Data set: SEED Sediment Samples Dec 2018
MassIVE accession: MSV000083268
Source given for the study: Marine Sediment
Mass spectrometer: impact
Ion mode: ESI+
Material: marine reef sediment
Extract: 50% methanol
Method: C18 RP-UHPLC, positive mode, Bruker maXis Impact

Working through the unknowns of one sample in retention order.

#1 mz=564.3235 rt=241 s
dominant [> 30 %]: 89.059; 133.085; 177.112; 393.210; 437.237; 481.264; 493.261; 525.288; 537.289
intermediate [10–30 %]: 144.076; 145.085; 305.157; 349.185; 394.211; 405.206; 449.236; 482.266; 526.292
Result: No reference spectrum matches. No formula scored well. Small ions: 133.085 C6H13O3+, 89.059 C4H9O2+. Often a marker: 133.085 (polyethylene glycol unit), 89.059 (polyethylene glycol unit); isomers are possible.

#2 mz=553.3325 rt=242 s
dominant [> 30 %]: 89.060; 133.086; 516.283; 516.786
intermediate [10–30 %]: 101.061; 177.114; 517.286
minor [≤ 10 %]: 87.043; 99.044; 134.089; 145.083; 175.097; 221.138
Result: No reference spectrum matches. No formula scored well. Small ions: 133.086 C6H13O3+, 89.060 C4H9O2+. Often a marker: 133.086 (polyethylene glycol unit), 89.060 (polyethylene glycol unit); isomers are possible.

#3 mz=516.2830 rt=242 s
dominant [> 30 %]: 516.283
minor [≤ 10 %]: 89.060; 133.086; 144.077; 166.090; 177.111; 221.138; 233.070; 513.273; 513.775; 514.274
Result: Tentatively CCCCCCCCCCCCOCCOCCOCCOC(=O)CC(C(=O)O)S(=O)(=O)O or a related isomer (C22H42O10S, [M+NH4]+). This scan alone may not settle the call. (p = 0.63).
Peak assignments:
- 516.283: C22H46NO10S+ (precursor)
- 221.138: C10H21O5+
- 177.111: C8H17O4+
- 133.086: C6H13O3+
- 89.060: C4H9O2+
Structure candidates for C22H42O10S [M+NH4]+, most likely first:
- CCCCCCCCCCCCOCCOCCOCCOC(=O)CC(C(=O)O)S(=O)(=O)O, p=63%
- not listed, p=37%
